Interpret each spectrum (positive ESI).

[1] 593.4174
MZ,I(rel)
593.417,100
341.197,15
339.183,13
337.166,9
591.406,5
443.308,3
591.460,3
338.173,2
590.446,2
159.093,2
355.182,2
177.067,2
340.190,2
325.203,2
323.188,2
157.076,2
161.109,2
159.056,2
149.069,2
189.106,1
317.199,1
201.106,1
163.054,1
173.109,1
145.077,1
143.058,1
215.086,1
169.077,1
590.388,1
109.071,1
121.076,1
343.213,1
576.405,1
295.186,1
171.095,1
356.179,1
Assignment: Low-mass fragments fit 169.077 C11H9N2+, 145.077 C9H9N2+. No formula scored well. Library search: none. Elutes at 573 s.

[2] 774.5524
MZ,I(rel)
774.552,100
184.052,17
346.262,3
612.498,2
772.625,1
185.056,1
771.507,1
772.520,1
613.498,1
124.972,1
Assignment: Mass differences fit C6H10O5 to 612.498. Probably HexCer 37:4;O3, C43H77NO9, as [M+Na]+. A better scan would help confirm this. Elutes at 562 s.

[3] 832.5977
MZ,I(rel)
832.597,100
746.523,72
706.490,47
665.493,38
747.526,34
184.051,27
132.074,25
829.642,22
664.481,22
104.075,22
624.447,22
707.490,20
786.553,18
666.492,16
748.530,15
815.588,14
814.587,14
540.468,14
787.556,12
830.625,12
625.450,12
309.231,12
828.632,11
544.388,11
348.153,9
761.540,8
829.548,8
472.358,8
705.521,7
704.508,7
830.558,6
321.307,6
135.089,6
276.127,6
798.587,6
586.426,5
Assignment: Mass differences fit H2O to 814.587, C2H6O to 786.553. No formula scored well. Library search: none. Elutes at 547 s.

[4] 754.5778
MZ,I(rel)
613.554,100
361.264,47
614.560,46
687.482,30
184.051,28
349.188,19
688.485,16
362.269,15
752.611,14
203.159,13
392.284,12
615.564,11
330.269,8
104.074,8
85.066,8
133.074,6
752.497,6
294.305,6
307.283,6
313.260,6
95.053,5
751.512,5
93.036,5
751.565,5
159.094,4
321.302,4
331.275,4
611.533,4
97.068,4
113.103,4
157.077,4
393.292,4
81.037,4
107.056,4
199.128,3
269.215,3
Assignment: A weak lead: PE O-38:4, C43H80NO7P, [M+H]+. Elutes at 538 s.

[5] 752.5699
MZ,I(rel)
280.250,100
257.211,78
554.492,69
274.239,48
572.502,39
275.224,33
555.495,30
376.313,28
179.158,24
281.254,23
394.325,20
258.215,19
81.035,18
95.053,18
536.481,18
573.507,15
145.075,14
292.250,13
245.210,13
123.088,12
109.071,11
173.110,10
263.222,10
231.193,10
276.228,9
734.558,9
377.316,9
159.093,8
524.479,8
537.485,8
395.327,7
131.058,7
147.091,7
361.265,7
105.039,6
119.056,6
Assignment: Best ion formula, uncertain: C43H78NO9+. This ion alone may not settle the call. Elutes at 561 s.

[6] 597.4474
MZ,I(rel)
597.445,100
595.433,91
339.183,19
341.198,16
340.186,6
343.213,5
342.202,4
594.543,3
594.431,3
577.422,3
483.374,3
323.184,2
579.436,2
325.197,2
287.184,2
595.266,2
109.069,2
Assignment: Formula candidates: C33H61N2O7+ (score 0.73, explains 38%). Top candidate: [M+H]+ of C33H60N2O7. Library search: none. Elutes at 597 s.

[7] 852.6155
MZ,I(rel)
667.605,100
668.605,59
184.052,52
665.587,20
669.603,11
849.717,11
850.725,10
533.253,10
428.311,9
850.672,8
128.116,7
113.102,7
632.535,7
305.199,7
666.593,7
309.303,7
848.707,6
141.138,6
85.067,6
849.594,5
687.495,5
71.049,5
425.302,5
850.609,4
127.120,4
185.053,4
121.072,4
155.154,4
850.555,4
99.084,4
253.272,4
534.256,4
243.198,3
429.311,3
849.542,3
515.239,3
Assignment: Fragment formulas: 669.603 C41H81O6+, 667.605 C45H79O3+. Best ion formula, uncertain: C48H87NO9P+. Elutes at 572 s.

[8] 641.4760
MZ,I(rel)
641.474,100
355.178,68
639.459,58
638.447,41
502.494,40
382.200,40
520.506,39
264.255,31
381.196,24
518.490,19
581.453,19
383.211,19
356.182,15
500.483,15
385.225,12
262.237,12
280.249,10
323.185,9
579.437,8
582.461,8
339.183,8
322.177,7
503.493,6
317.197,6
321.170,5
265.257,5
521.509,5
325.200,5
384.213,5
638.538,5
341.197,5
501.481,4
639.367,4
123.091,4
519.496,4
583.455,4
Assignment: Mass differences fit C2H4O2 to 581.453. Low-mass fragments fit 123.091 C7H11N2+. No formula scored well. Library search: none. Elutes at 602 s.

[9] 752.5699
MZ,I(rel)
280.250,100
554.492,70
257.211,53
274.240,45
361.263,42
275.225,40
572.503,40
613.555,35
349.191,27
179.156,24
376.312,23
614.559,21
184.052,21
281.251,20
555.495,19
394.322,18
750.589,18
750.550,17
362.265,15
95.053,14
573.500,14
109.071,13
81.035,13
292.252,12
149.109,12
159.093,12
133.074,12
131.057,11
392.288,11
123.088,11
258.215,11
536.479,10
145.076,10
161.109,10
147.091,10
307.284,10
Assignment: Best ion formula, uncertain: C43H78NO9+. This ion alone may not settle the call. Elutes at 563 s.

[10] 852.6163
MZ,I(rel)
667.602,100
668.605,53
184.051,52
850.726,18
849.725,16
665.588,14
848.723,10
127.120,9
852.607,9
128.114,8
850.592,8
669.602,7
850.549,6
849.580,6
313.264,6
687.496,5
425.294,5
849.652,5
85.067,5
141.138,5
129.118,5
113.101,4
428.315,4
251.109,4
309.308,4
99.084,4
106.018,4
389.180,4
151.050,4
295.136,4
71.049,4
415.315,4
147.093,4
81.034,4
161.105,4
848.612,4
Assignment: Main product ions: 687.496 C38H72O8P+, 669.602 C41H81O6+, 667.602 C45H79O3+, 665.588 C45H77O3+. Best ion formula, uncertain: C48H87NO9P+. Elutes at 586 s.

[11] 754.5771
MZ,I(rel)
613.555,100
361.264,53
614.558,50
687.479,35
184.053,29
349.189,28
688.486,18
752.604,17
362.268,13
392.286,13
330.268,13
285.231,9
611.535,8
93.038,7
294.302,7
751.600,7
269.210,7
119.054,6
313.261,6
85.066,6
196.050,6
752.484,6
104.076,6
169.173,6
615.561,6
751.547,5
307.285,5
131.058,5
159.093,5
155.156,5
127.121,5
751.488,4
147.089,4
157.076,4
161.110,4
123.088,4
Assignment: Main product ions: 613.555 C41H73O3+, 269.210 C16H29O3+. A weak lead: PE O-38:4, C43H80NO7P, [M+H]+. Elutes at 539 s.

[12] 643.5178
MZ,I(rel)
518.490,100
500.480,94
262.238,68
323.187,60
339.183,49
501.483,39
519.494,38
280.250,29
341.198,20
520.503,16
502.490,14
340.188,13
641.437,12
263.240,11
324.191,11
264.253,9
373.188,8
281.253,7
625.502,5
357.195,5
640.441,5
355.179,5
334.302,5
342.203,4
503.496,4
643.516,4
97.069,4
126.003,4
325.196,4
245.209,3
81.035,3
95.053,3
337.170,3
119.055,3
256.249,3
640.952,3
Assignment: Best ion formula, uncertain: C36H72N2O5P+. This ion alone may not settle the call. Elutes at 566 s.

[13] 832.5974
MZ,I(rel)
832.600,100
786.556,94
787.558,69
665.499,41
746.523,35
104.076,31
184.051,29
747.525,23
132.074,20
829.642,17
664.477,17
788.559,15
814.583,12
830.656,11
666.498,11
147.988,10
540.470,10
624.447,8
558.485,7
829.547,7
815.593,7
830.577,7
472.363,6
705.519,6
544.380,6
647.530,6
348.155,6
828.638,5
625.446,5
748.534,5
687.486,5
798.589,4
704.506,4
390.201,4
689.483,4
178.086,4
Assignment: Mass differences fit H2O to 814.583, C2H6O to 786.556. No formula scored well. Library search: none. Elutes at 541 s.

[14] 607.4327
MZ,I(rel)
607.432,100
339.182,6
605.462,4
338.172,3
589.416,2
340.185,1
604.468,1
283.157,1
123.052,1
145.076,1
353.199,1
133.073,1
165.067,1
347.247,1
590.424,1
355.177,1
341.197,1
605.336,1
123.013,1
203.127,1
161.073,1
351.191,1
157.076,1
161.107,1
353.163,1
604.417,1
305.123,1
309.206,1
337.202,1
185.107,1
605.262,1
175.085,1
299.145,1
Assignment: Low-mass fragments fit 161.107 C10H13N2+, 145.076 C9H9N2+. No formula scored well. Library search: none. Elutes at 589 s.

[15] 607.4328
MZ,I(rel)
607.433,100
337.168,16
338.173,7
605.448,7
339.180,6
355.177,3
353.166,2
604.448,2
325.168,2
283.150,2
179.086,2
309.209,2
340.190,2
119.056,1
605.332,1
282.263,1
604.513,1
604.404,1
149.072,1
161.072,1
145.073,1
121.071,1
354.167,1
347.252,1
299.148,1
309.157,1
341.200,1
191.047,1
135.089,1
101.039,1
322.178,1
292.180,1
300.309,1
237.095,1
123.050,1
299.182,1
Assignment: Low-mass fragments fit 101.039 C8H5+. No formula scored well. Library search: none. Elutes at 592 s.

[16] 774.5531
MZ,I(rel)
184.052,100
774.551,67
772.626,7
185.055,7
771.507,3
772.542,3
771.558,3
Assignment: A weak lead: HexCer 37:4;O3, C43H77NO9, [M+Na]+. A better scan would help confirm this. Elutes at 563 s.

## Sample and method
Species: Sarcophyton glaucum
Acquired on: maXis
Sample metadata: extract: dichloromethane-methanol (1:1); material: soft coral crude extract; method: C18 reverse phase, ESI positive, maXis; strain: S. glaucum clade D; latitude and longitude as deposited: 7.54 N, 134.47 E; setting: West Channel
Title: Sarcophyton coral samples from Palau
